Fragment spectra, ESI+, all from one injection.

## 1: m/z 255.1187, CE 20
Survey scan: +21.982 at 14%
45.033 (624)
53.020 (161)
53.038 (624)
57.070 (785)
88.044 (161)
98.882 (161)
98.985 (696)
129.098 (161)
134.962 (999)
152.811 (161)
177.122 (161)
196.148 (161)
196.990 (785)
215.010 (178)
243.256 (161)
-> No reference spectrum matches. Formula: undetermined. Low-mass fragments fit 57.070 C4H9+, 45.033 C2H5O+. It comes off at 1673 s.

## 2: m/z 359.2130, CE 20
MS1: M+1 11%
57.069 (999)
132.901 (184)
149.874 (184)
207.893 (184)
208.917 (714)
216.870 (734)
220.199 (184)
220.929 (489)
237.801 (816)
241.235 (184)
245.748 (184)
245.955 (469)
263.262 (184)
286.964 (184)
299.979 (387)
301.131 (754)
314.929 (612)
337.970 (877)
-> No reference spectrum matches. Formula: undetermined. Low-mass fragments fit 57.069 C4H9+. It comes off at 1545 s.

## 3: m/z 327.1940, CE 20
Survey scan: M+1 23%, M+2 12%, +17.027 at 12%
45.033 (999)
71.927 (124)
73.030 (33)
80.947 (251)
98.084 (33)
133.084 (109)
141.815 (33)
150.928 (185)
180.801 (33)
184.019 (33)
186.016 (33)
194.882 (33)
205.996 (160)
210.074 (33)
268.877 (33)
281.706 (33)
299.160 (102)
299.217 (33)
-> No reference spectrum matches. Candidate ion formulas, none certain: C21H27O3+ (score 0.31, explains 33%). Precursor loses C2H4 to 299.160. Low-mass fragments fit 45.033 C2H5O+. It comes off at 1547 s.

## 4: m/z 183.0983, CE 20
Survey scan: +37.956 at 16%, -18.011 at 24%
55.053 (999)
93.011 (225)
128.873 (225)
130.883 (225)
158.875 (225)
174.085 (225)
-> Best ion formula, uncertain: C6H11N6O+. A better scan would help confirm this. Some main peaks are unassigned, so the spectrum may be mixed. It comes off at 1608 s.

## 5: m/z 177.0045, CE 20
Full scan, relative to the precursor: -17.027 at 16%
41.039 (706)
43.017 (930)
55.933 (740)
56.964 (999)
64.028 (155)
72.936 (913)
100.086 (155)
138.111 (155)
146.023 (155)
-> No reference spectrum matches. Formula: undetermined. Low-mass fragments fit 43.017 C2H3O+, 41.039 C3H5+. It comes off at 1631 s.

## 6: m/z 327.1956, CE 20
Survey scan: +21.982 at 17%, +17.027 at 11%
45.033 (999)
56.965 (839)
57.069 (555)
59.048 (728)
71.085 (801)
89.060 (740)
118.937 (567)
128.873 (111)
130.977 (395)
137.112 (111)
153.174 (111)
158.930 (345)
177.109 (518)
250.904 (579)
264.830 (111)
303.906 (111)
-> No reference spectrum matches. Formula: undetermined. Low-mass fragments fit 89.060 C4H9O2+, 71.085 C5H11+, 59.048 C3H7O+, 57.069 C4H9+, 45.033 C2H5O+. It comes off at 1654 s.

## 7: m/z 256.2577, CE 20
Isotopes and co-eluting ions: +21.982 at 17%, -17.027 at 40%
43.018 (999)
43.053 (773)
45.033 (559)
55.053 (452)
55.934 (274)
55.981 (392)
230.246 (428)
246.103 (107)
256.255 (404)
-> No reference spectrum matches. Formula: undetermined. Low-mass fragments fit 55.053 C4H7+, 45.033 C2H5O+, 43.053 C3H7+, 43.018 C2H3O+. It comes off at 1609 s.

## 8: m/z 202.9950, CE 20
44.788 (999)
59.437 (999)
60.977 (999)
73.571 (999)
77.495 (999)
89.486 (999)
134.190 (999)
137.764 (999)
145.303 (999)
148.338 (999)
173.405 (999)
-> Reads as inorganic or metal-containing ion. A better scan would help confirm this. Confidence 0.78. It comes off at 1635 s.

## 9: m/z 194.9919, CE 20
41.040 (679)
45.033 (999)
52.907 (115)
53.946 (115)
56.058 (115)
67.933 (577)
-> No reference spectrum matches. Formula: undetermined. The spectrum may be mixed. It comes off at 1566 s.

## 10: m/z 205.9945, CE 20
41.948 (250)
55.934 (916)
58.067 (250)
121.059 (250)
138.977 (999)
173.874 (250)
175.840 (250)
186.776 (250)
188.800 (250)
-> Reads as inorganic or metal-containing ion. Confidence 0.65. It comes off at 1585 s.

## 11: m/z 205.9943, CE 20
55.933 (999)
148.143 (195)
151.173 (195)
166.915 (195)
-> Reads as inorganic or metal-containing ion. Confidence 0.65. It comes off at 1698 s.

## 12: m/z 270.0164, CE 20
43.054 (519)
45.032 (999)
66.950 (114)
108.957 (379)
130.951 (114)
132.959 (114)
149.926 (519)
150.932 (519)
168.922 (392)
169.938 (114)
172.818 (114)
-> Reads as inorganic or metal-containing ion. Confidence 0.65. The spectrum may be mixed. It comes off at 1694 s.

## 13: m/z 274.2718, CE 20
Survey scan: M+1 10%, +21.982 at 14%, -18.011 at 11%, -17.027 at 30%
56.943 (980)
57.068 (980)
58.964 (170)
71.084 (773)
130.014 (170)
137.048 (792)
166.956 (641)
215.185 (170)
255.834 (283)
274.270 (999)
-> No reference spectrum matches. Formula: undetermined. Low-mass fragments fit 71.084 C5H11+, 57.068 C4H9+. It comes off at 1704 s.

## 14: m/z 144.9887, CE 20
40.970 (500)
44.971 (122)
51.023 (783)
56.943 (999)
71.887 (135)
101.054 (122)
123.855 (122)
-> Reads as inorganic or metal-containing ion. Confidence 0.65. It comes off at 1568 s.

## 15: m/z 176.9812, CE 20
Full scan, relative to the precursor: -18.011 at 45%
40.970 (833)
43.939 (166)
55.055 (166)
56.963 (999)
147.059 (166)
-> Reads as inorganic or metal-containing ion. Confidence 0.65. It comes off at 1646 s.

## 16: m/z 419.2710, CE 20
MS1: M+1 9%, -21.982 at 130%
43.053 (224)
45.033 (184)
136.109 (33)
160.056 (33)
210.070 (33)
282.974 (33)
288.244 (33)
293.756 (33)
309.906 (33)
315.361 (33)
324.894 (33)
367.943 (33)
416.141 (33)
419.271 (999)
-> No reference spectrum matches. Formula: undetermined. Low-mass fragments fit 45.033 C2H5O+, 43.053 C3H7+. It comes off at 1657 s.

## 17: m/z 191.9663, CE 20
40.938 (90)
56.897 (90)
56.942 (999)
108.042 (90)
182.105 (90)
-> Reads as inorganic or metal-containing ion. Confidence 0.65. It comes off at 1639 s.

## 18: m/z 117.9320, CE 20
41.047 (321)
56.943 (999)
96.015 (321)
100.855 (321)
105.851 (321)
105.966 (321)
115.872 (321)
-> Reads as inorganic or metal-containing ion. Confidence 0.65. It comes off at 1638 s.

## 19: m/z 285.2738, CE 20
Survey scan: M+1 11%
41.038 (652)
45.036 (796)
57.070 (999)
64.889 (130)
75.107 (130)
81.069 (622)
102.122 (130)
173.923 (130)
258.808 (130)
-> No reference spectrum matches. Formula: undetermined. Low-mass fragments fit 57.070 C4H9+, 41.038 C3H5+. It comes off at 1621 s.

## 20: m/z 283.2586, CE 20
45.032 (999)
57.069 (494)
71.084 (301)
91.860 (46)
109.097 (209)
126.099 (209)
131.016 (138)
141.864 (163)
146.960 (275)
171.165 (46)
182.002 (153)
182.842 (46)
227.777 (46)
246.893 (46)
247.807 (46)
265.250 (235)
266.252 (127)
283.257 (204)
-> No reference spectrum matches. Candidate ion formulas, none certain: C18H35O2+ (score 0.60, explains 38%). Top candidate: [M+H]+ of C18H34O2. Assuming C18H35O2+: main product ions: 265.250 C18H33O+, 71.084 C5H11+, 57.069 C4H9+, 45.032 C2H5O+. The spectrum may be mixed. It comes off at 1546 s.

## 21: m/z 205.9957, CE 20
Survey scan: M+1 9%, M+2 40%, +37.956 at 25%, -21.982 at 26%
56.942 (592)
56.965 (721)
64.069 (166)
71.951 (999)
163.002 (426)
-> Reads as inorganic or metal-containing ion. Confidence 0.65. It comes off at 1621 s.

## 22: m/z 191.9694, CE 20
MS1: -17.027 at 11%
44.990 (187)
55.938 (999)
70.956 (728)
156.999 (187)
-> Reads as inorganic or metal-containing ion. Confidence 0.65. It comes off at 1595 s.

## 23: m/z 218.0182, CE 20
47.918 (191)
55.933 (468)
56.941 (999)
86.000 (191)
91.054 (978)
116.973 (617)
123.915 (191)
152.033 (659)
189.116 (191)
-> Reads as inorganic or metal-containing ion. A better scan would help confirm this. Confidence 0.77. It comes off at 1650 s.

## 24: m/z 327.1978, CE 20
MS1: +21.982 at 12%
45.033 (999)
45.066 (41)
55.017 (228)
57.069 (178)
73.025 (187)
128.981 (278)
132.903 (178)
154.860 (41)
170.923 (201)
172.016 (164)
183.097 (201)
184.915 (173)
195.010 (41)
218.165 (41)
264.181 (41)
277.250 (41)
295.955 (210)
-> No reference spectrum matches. Candidate ion formulas, none certain: C14H31O8+ (score 0.14, explains 42%). Low-mass fragments fit 57.069 C4H9+, 55.017 C3H3O+, 45.033 C2H5O+. It comes off at 1600 s.

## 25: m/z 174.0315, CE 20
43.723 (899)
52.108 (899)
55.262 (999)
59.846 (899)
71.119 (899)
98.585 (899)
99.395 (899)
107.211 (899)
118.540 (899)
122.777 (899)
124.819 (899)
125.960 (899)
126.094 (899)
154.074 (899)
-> Best ion formula, uncertain: C5H8N3O2S+. Some main peaks are unassigned, so the spectrum may be mixed. It comes off at 1642 s.

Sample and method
Organism or sample type: Homo sapiens
MS platform: Bruker TIMS tof MS
Sample: extract: FASP filtrate; material: urine; chromatography: Reversed phase; Bruker Intensity Solo 1.8 C18-2 (2.1 × 100 mm 1.8 μm 90 Å); sample source: Urine; factor: Metabolite peak Area
Study: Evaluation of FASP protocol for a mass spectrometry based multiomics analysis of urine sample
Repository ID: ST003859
